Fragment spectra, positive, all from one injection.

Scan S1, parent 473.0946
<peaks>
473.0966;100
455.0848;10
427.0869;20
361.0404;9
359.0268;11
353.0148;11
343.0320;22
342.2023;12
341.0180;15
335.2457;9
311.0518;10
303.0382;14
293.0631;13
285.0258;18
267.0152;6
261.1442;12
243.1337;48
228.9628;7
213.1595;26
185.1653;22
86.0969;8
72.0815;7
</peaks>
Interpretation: Neutral losses: H2O to 455.0848. By mass alone: 86.0969 C5H12N+, 72.0815 C4H10N+. Often a marker: 86.0969 (leucine or isoleucine immonium); isomers are possible. Retention time: 269 s.

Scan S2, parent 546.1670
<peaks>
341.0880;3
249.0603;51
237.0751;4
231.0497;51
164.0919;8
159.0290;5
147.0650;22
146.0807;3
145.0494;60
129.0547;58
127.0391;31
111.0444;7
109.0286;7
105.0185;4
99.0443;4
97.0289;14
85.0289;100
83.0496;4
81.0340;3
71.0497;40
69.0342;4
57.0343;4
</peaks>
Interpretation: By mass alone: 127.0391 C6H7O3+, 85.0289 C4H5O2+, 71.0497 C4H7O+. Tentative formulas, best first: C19H32NO17+ (score 0.90, explains 98%). Retention time: 136 s.

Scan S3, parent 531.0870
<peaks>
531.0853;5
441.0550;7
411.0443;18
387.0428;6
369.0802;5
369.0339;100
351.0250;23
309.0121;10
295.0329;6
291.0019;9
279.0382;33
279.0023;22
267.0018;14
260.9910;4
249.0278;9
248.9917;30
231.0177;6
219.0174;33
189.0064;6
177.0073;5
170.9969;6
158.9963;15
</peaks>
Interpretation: Neutral losses: C6H10O5 to 369.0339, C6H12O6 to 351.0250. Retention time: 112 s.

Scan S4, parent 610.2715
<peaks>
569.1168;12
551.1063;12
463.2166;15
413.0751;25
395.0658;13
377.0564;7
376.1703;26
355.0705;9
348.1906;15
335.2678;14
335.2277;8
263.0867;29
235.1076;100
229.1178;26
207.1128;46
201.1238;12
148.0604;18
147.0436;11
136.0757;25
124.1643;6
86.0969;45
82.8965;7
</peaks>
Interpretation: Best ion formula, uncertain: C27H40N5O11+. Retention time: 217 s.

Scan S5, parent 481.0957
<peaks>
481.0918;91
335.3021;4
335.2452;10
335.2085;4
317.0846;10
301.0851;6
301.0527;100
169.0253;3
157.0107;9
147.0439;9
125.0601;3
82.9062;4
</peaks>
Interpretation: Tentative formulas, best first: C19H22NaO13+ (score 0.75, explains 73%); C25H21O8S+ (score 0.14, explains 68%). Top candidate: [M+Na]+ of C19H22O13. Retention time: 221 s.

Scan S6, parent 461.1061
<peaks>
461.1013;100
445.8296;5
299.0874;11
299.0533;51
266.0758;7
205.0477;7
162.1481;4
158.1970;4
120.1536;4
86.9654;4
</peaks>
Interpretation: Neutral losses: C6H10O5 to 299.0533. Tentative formulas, best first: C16H22N4O10P+ (score 0.10, explains 69%). Retention time: 226 s.

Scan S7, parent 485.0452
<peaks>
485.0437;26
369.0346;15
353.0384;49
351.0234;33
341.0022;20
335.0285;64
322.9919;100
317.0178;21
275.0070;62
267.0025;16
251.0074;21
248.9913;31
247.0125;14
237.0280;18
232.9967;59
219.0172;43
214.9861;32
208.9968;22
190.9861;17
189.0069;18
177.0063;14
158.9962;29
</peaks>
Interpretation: Neutral losses: C6H10O5 to 322.9919. Retention time: 114 s.

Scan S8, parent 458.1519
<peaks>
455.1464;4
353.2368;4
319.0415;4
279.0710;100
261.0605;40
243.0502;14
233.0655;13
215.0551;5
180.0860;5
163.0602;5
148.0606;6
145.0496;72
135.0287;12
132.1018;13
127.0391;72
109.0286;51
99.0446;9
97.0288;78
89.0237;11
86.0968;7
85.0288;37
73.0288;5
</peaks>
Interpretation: Best ion formula, uncertain: C16H28NO14+. Retention time: 115 s.

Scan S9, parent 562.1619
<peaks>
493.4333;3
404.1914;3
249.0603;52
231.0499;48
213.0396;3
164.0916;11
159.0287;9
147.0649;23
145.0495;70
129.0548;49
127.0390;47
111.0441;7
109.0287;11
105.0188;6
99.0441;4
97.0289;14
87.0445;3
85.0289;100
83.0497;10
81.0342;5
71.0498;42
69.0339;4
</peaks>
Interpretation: By mass alone: 129.0548 C6H9O3+, 127.0390 C6H7O3+, 85.0289 C4H5O2+. Tentative formulas, best first: C19H32NO18+ (score 0.88, explains 98%). Retention time: 136 s.

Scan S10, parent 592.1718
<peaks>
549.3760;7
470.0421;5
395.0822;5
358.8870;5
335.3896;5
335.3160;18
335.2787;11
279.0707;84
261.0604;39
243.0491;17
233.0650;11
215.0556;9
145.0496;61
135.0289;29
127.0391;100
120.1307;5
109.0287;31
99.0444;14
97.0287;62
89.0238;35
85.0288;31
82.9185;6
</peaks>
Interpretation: Best ion formula, uncertain: C20H34NO19+. Retention time: 115 s.
Structure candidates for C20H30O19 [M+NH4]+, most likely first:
  O=C(O)CC(O)C(=O)OCC1OC(OC2C(COC(=O)C(O)CC(=O)O)OC(O)C(O)C2O)C(O)C(O)C1O: 0.11
  something else: 0.89

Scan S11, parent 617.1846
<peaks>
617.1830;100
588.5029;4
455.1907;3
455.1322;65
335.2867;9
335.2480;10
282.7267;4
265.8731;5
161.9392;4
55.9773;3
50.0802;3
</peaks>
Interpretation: Neutral losses: C6H10O5 to 455.1322. Best ion formula, uncertain: C28H34NaO14+. Retention time: 256 s.

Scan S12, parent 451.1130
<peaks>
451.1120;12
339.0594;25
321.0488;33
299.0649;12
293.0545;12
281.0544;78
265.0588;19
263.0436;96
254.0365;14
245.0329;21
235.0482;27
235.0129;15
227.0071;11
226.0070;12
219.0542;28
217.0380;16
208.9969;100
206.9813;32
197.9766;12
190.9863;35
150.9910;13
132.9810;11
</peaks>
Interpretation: Tentative formulas, best first: C16H24N2O11P+ (score 0.14, explains 100%). Retention time: 268 s.

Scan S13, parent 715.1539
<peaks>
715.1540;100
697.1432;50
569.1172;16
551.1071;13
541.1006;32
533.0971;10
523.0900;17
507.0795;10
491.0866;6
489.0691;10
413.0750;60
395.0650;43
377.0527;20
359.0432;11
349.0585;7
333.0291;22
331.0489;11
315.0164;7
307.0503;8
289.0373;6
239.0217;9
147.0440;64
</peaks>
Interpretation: Neutral losses: H2O to 697.1432. Best ion formula, uncertain: C30H33O20+. The selected precursor is its M+2 isotope peak. Retention time: 220 s.

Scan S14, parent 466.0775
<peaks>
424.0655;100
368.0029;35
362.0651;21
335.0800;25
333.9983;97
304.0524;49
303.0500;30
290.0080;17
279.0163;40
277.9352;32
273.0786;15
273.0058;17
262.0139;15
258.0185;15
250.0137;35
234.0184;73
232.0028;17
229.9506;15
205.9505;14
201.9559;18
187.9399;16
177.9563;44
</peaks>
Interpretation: Tentative formulas, best first: C15H22N3O10P2+ (score 0.13, explains 96%). Retention time: 268 s.

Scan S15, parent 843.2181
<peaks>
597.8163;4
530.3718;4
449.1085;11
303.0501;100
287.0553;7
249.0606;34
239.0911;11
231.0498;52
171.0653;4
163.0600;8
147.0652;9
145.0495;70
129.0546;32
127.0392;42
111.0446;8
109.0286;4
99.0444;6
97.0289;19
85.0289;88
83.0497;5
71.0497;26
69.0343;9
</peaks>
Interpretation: Likely formula C36H42O23 ([M+H]+, ion C36H43O23+). Class: Flavonoids. Retention time: 271 s.

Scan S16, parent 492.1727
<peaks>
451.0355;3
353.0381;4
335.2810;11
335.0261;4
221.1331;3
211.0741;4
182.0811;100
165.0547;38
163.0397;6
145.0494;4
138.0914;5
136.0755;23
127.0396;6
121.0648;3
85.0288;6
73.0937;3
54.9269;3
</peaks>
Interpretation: Best ion formula, uncertain: C20H30NO13+. This scan alone may not settle the call. Retention time: 137 s.

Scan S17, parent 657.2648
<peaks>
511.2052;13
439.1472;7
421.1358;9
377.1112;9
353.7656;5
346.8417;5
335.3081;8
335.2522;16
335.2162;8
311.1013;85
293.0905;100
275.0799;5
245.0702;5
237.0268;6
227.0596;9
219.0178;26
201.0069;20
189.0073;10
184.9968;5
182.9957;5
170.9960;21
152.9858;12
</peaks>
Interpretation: Neutral losses: C6H10O4 to 511.2052. Best ion formula, uncertain: C33H41N2O12+. This ion alone may not settle the call. Retention time: 237 s.

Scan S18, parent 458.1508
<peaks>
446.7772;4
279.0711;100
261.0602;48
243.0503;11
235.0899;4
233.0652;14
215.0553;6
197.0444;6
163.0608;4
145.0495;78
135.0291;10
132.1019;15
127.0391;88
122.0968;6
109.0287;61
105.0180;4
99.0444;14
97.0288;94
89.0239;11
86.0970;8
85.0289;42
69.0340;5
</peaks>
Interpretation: Best ion formula, uncertain: C16H28NO14+. Retention time: 137 s.

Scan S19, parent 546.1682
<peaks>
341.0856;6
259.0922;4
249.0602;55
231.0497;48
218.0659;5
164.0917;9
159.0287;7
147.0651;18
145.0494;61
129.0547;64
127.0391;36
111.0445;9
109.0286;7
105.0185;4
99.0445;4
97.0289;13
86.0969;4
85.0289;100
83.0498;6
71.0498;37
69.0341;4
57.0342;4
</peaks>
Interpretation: By mass alone: 127.0391 C6H7O3+, 85.0289 C4H5O2+, 71.0498 C4H7O+. Retention time: 115 s.

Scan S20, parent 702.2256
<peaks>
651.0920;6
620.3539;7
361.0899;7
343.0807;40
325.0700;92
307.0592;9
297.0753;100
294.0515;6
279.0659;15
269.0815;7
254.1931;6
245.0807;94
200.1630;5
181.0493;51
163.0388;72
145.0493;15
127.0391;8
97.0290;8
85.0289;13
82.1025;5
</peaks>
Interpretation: By mass alone: 127.0391 C6H7O3+, 97.0290 C5H5O2+, 85.0289 C4H5O2+. Tentative formulas, best first: C30H40NO18+ (score 0.73, explains 87%). Top candidate: [M+NH4]+ of C30H36O18. Retention time: 116 s.

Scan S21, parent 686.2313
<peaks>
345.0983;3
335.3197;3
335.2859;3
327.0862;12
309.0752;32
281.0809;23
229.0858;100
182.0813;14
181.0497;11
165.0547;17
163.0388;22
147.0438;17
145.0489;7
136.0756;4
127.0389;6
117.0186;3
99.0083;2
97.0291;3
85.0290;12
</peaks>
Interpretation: By mass alone: 85.0290 C4H5O2+. Tentative formulas, best first: C30H40NO17+ (score 0.41, explains 93%). Retention time: 115 s.

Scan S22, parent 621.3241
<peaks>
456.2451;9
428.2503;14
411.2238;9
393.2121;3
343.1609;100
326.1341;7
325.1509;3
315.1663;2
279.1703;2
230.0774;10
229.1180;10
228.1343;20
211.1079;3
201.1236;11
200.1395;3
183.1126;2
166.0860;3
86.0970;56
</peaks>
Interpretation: Likely formula C29H44N6O9 ([M+H]+, ion C29H45N6O9+). Retention time: 273 s.
Structure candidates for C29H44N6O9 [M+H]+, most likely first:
  CCC(C)C(NC(=O)C(NC(=O)C(CCC(N)=O)NC(=O)C(N)CC(=O)O)C(C)C)C(=O)NC(Cc1ccccc1)C(=O)O (in silico): 0.06
  CC(C)CC(NC(=O)C(CC(=O)O)NC(=O)C(CCC(N)=O)NC(=O)C(N)C(C)C)C(=O)NC(Cc1ccccc1)C(=O)O: 0.05
  CCC(C)C(NC(=O)C(NC(=O)C(CC(N)=O)NC(=O)CCC(N)C(=O)O)C(C)C)C(=O)NC(Cc1ccccc1)C(=O)O (in silico): 0.03
  something else: 0.86

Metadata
Organism or sample type: Rumex scutatus
Instrument: Orbitrap Fusion
Sample: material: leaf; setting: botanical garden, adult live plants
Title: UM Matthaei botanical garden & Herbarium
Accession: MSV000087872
